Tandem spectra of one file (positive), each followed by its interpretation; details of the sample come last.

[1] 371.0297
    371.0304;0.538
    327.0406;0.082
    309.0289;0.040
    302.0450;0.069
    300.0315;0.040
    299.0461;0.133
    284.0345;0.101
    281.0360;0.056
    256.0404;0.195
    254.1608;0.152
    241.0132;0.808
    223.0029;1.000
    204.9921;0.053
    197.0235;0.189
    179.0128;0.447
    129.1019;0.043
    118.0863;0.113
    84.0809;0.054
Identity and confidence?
Fragments with one fitting formula: 118.0863 C5H12NO2+, 84.0809 C5H10N+. tR 46 s.

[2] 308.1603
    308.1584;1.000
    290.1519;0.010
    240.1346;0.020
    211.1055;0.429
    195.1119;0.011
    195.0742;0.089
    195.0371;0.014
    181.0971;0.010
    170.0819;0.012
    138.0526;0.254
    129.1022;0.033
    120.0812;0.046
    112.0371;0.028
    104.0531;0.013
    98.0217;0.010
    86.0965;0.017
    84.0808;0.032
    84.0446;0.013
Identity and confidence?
Ion C13H23N3NaO4+, likely [M+Na]+ of C13H23N3O4; structure open. (p = 0.89). tR 92 s.
Candidates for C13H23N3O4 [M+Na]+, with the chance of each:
45% Val-Ala-Pro, CC(NC(=O)C(N)C(C)C)C(=O)N1CCCC1C(=O)O
9% Ala-Val-Pro, CC(N)C(=O)NC(C(=O)N1CCCC1C(=O)O)C(C)C
46% something else
Peak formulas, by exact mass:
84.0808 C5H10N+
86.0965 C5H12N+
112.0371 C3H7NNaO2+
120.0812 C8H10N+
129.1022 C6H13N2O+
138.0526 C5H9NNaO2+
195.0742 C7H12N2NaO3+
211.1055 C8H16N2NaO3+
240.1346 C11H18N3O3+
308.1584 C13H23N3NaO4+ precursor

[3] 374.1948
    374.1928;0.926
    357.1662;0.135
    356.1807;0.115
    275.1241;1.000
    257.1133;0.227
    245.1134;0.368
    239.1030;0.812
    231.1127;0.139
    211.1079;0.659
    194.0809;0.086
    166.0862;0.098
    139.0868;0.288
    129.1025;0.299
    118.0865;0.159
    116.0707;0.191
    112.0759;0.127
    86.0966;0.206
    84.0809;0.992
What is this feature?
Fragments with one fitting formula: 139.0868 C7H11N2O+, 129.1025 C6H13N2O+, 118.0865 C5H12NO2+, 116.0707 C5H10NO2+, 112.0759 C6H10NO+, 86.0966 C5H12N+, 84.0809 C5H10N+. tR 100 s.

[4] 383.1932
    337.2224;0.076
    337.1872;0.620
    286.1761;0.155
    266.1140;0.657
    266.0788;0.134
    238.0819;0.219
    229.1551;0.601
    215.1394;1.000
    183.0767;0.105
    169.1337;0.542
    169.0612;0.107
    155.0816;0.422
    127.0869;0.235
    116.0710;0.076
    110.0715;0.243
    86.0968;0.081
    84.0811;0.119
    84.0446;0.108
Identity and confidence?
Ion C17H27N4O6+, likely [M+H]+ of C17H26N4O6; structure open. (p = 0.89). tR 100 s.
Candidates, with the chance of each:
19% CC(C)C(NC(=O)C1CCCN1C(=O)CNC(=O)C1CCC(=O)N1)C(=O)O as [M+H]+ (in silico)
3% CC(C)C(NC(=O)C1CCCN1C(=O)CNC(=O)C(N)CCC(=O)O)C(=O)O as [M+H-H2O]+ (in silico)
78% something else
Peak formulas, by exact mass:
84.0446 C4H6NO+
84.0811 C5H10N+
86.0968 C5H12N+
110.0715 C5H8N3+
116.0710 C5H10NO2+
127.0869 C6H11N2O+
155.0816 C7H11N2O2+
169.0612 C7H9N2O3+
169.1337 C9H17N2O+
183.0767 C8H11N2O3+
215.1394 C10H19N2O3+
229.1551 C11H21N2O3+
238.0819 C10H12N3O4+
266.1140 C12H16N3O4+
286.1761 C13H24N3O4+
337.1872 C16H25N4O4+

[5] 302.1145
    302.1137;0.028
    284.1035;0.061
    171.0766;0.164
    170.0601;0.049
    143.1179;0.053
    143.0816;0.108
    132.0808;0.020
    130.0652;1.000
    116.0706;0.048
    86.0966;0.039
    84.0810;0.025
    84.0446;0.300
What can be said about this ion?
Tentative composition C15H16N3O4+. A better scan would help confirm this. (p = 0.86). tR 109 s.
Candidates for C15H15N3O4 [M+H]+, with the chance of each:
12% NC(=O)C=CC(=O)NC(Cc1c[nH]c2ccccc12)C(=O)O (in silico)
88% something else
Peak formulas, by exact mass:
84.0446 C4H6NO+
116.0706 C5H10NO2+
130.0652 C9H8N+
143.0816 C6H11N2O2+
170.0601 C11H8NO+
171.0766 C7H11N2O3+
284.1035 C15H14N3O3+
302.1137 C15H16N3O4+ precursor

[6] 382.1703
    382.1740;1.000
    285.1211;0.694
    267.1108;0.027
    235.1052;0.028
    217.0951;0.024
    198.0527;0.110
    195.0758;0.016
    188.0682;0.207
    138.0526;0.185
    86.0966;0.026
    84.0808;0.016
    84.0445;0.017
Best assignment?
Tentative formulas, best first: C15H28NO10+, score 0.48. tR 125 s.

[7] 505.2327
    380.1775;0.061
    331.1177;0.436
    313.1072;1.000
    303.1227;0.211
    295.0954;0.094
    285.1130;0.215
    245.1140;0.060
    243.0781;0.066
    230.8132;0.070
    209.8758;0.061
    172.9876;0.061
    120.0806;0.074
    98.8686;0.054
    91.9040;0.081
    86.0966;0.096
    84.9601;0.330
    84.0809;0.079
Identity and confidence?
Fragments with one fitting formula: 120.0806 C8H10N+, 86.0966 C5H12N+, 84.0809 C5H10N+. tR 132 s.

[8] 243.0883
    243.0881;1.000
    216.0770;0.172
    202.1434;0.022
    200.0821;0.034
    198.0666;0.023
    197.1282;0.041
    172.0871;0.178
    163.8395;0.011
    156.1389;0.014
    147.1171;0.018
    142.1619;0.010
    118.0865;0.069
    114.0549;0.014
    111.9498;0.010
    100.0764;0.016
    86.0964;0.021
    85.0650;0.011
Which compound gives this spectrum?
[M+H]+ of C12H10N4O2, probably lumichrome, Cc1cc2nc3[nH]c(=O)[nH]c(=O)c3nc2cc1C. Likely class: Pteridines and derivatives. (p = 0.89). tR 164 s.
Candidates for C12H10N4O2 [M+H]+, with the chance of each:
89% lumichrome, Cc1cc2nc3[nH]c(=O)[nH]c(=O)c3nc2cc1C
11% something else
Peak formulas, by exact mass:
172.0871 C10H10N3+
198.0666 C11H8N3O+
200.0821 C11H10N3O+
216.0770 C11H10N3O2+
243.0881 C12H11N4O2+ precursor

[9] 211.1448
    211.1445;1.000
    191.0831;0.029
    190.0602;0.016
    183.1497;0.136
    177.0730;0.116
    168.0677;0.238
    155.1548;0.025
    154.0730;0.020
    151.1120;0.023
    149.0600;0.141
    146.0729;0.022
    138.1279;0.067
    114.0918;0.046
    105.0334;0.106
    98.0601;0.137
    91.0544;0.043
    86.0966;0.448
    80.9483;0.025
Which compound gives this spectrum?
Tentatively Cyclo(proline-leucine), CC(C)CC1NC(=O)C2CCCN2C1=O or a related isomer (C11H18N2O2, [M+H]+). (p = 0.69). tR 182 s.
Candidates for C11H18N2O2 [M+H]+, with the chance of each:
33% Cyclo(proline-leucine), CC(C)CC1NC(=O)C2CCCN2C1=O
67% something else
Peak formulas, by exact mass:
86.0966 C5H12N+
91.0544 C7H7+
98.0601 C5H8NO+
105.0334 C7H5O+
114.0918 C6H12NO+
138.1279 C9H16N+
151.1120 C10H15O+
155.1548 C9H19N2+
183.1497 C10H19N2O+
211.1445 C11H19N2O2+ precursor

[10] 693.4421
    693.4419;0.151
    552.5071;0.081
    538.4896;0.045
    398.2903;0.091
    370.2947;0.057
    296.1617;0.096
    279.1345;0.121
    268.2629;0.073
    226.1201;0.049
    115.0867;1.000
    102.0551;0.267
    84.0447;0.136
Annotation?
Fragments with one fitting formula: 115.0867 C5H11N2O+, 102.0551 C4H8NO2+, 84.0447 C4H6NO+. tR 295 s.

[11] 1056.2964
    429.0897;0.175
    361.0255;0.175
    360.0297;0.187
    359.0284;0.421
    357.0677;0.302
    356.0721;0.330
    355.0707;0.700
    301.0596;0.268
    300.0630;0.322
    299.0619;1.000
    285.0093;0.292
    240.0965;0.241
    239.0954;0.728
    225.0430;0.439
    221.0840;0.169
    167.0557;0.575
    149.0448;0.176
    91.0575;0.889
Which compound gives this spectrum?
Likely siloxane background ion. (p = 0.95). tR 449 s.

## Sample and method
Organism or sample type: Bacillus subtilis
Acquired on: Q Exactive
Preparation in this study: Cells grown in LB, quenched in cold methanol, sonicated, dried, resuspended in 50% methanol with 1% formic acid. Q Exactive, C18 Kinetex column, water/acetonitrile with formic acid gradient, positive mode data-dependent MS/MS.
Title: Bacillus-Fungus interaction IV
Tags: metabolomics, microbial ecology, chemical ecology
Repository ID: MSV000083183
